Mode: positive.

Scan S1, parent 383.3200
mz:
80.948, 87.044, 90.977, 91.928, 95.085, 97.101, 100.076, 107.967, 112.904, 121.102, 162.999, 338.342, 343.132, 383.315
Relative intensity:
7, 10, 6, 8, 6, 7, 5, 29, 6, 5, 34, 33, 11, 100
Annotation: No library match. No confident formula. Eluted at 700 s.

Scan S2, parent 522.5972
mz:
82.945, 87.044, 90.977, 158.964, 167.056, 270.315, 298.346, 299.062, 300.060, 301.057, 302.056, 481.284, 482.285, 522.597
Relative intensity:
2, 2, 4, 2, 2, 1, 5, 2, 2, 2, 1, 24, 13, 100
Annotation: Ion formula probably C36H76N+. This scan alone may not settle the call. Eluted at 714 s.

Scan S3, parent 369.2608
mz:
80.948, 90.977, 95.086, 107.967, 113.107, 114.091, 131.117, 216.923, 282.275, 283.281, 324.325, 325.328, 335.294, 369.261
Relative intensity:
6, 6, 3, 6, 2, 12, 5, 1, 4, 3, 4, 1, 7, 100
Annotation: Composition C19H38NaO5+; not identified further. This ion alone may not settle the call. Eluted at 670 s.

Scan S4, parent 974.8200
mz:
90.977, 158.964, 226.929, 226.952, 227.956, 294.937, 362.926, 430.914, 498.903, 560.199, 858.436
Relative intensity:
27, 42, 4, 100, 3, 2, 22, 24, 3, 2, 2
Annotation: Likely salt cluster ion: C14H10O24F6Na13+. Estimated probability 0.88. Eluted at 717 s.

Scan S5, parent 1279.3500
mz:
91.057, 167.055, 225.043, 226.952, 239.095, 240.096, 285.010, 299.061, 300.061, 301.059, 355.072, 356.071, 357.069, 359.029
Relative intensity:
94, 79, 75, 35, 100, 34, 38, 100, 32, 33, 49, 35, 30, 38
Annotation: Reads as siloxane background ion. Estimated probability 0.95. Eluted at 705 s.

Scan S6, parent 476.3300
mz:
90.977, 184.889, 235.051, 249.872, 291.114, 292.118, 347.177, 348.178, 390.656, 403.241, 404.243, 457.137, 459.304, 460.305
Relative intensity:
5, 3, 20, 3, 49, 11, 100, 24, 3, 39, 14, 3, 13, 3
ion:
-, -, C12H12O3P+, -, C16H20O3P+, -, C20H28O3P+, -, -, C24H36O3P+, -, -, C28H44O3P+, -
Annotation: [M+NH4]+ of C28H43O3P; best candidate, uncertain: bis(2,4-ditert-butylphenyl) hydrogen phosphite, CC(C)(C)c1ccc(OP(O)Oc2ccc(C(C)(C)C)cc2C(C)(C)C)c(C(C)(C)C)c1. Likely class: Benzene and substituted derivatives. Estimated probability 0.58. Eluted at 716 s.
Ranked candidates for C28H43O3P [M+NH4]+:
bis(2,4-ditert-butylphenyl) hydrogen phosphite, CC(C)(C)c1ccc(OP(O)Oc2ccc(C(C)(C)C)cc2C(C)(C)C)c(C(C)(C)C)c1 0.58
something else 0.42

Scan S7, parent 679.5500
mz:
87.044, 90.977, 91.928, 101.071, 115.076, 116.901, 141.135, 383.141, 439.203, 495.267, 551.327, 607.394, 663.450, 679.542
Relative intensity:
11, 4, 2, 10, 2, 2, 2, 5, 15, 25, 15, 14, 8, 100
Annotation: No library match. No confident formula. Eluted at 720 s.

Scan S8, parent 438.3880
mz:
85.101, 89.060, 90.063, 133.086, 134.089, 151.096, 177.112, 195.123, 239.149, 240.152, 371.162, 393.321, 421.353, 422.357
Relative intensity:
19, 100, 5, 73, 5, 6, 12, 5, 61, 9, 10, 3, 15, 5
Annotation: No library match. No confident formula. Eluted at 657 s.

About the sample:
Instrument: Q Exactive
Method: positive mode
Run type: blank
Study: Marine DOM Hawaii K-Bay Survey
